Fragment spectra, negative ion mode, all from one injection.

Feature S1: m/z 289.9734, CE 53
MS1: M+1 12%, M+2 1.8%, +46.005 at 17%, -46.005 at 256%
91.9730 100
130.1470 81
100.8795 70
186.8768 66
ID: Likely inorganic or metal-containing ion. Elutes at 10.5 min.

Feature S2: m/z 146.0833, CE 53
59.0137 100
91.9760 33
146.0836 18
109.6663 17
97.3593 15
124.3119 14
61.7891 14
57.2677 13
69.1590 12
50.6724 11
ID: Ion formula probably C6H12NO3-. Much of the strong signal is not assigned to this ion. Elutes at 10.8 min.

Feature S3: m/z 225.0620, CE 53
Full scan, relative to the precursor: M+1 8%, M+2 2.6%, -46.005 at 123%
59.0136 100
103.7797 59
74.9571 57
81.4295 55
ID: Ion formula probably C7H13O8-. Another ion of the same compound would help confirm this. Much of the strong signal is not assigned to this ion. Elutes at 11.2 min.

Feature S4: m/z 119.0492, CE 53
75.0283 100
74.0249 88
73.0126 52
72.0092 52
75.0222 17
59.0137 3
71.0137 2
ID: Unknown. The spectrum may be mixed. Elutes at 11.3 min.

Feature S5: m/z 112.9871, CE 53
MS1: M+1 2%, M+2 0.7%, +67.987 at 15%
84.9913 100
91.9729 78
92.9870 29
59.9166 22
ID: Likely inorganic or metal-containing ion. Elutes at 11.9 min.

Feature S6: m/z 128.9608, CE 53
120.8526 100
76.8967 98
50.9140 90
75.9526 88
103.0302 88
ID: Likely inorganic or metal-containing ion. The spectrum may be mixed. Elutes at 12.4 min.

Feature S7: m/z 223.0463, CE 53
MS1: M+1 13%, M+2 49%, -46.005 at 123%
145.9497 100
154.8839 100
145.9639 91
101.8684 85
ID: Likely inorganic or metal-containing ion. Elutes at 12.6 min.

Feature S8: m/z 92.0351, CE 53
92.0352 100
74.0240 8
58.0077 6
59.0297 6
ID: Ion formula probably C2H6NO3-. Elutes at 13.0 min.

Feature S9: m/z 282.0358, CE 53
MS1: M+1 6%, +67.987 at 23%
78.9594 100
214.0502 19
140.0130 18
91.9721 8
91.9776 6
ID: [M-H+HCOONa]- of C5H14NO6P; best candidate, uncertain: glycerol-3-phosphoethanolamine, NCCOP(=O)(O)OCC(O)CO. Another ion of the same compound would help confirm this. Elutes at 13.0 min.
Fragment ions: 214.0502 = C5H13NO6P-; 140.0130 = C2H7NO4P-; 78.9594 = O3P-

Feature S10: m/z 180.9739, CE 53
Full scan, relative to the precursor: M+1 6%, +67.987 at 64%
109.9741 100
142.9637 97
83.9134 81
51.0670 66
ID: Likely inorganic or metal-containing ion. Elutes at 13.8 min.

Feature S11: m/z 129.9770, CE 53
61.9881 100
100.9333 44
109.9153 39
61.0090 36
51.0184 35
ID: Likely inorganic or metal-containing ion. The spectrum may be mixed. Elutes at 15.5 min.

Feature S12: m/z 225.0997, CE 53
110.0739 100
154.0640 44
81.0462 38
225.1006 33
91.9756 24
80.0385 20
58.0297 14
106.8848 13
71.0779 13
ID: [M-H]- of C9H14N4O3, probably Carnosine, NCCC(=O)NC(Cc1cnc[nH]1)C(=O)O. Likely class: Peptidomimetics. The spectrum may be mixed. Elutes at 16.8 min.
Fragment ions: 225.1006 = C9H13N4O3- precursor; 81.0462 = C4H5N2- (*Cc1cnc[nH]1); 80.0385 = C4H4N2-•; 58.0297 = C2H4NO-
Chance of each structure for C9H14N4O3 [M-H]-: Carnosine, NCCC(=O)NC(Cc1cnc[nH]1)C(=O)O, p=0.85; not listed, p=0.15

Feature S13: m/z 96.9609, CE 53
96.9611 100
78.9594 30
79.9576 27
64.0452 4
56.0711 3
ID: Likely inorganic or metal-containing ion. Elutes at 17.2 min.

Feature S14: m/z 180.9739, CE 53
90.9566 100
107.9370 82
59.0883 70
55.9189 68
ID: Likely inorganic or metal-containing ion. The spectrum may be mixed. Elutes at 18.6 min.

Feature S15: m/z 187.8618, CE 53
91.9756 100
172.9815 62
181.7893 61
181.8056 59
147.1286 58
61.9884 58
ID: Likely inorganic or metal-containing ion. Elutes at 18.8 min.

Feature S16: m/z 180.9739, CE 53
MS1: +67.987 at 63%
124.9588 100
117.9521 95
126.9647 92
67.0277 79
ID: Likely inorganic or metal-containing ion. Elutes at 19.5 min.

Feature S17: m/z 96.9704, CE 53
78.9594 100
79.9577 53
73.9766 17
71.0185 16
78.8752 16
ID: Likely inorganic or metal-containing ion. Elutes at 19.6 min.

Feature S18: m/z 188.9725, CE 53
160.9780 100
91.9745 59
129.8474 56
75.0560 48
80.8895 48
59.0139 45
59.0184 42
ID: Likely inorganic or metal-containing ion. The spectrum may be mixed. Elutes at 20.0 min.

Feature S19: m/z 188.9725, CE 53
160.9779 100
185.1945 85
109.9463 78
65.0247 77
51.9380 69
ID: Likely inorganic or metal-containing ion. The spectrum may be mixed. Elutes at 20.5 min.

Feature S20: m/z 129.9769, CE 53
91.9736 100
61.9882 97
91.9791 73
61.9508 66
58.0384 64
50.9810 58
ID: Likely inorganic or metal-containing ion. The spectrum may be mixed. Elutes at 20.7 min.

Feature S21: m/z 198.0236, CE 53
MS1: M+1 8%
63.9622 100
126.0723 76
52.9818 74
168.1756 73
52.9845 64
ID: Likely inorganic or metal-containing ion. Elutes at 21.1 min.

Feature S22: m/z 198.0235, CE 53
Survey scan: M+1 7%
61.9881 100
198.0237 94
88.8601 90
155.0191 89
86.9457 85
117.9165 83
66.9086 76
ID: Likely inorganic or metal-containing ion. Elutes at 22.2 min.

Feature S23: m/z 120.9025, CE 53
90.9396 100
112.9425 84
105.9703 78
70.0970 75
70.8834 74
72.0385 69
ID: Likely inorganic or metal-containing ion. The spectrum may be mixed. Elutes at 22.9 min.

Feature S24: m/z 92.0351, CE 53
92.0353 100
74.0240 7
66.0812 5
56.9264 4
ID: Ion formula probably C2H6NO3-. Elutes at 23.4 min.

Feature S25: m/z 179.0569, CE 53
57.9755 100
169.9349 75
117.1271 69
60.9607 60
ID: Ion formula probably C7H7N4O2-. Much of the strong signal is not assigned to this ion. The spectrum may be mixed. Elutes at 23.6 min.

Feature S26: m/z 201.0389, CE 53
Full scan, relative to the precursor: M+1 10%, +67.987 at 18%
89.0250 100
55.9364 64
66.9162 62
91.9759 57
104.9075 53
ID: Likely inorganic or metal-containing ion. Elutes at 25.3 min.

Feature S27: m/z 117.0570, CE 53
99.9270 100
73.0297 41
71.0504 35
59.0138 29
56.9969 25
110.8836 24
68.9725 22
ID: No annotation. The spectrum may be mixed. Elutes at 25.6 min.

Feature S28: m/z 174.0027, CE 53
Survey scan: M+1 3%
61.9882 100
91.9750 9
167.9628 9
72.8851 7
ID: Likely inorganic or metal-containing ion. Elutes at 26.1 min.

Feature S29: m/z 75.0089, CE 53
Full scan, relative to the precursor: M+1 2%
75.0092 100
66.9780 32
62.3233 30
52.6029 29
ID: Ion formula C2H3O3-; adduct and structure open. A better scan would help confirm this. Elutes at 29.2 min.

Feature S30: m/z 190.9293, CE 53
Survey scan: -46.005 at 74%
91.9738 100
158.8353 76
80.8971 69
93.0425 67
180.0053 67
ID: Likely inorganic or metal-containing ion. Elutes at 29.5 min.

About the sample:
Sample origin: Rattus norvegicus
MS platform: Thermo Q Exactive Orbitrap
Study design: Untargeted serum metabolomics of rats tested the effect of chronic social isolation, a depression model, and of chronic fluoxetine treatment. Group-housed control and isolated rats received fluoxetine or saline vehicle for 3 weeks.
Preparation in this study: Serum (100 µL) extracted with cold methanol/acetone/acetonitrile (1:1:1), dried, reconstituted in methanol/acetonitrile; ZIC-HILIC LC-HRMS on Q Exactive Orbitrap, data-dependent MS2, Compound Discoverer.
Material: serum
Dose: 15 mg/kg/day
Time: 3 weeks treatment
Treatment: fluoxetine
Health: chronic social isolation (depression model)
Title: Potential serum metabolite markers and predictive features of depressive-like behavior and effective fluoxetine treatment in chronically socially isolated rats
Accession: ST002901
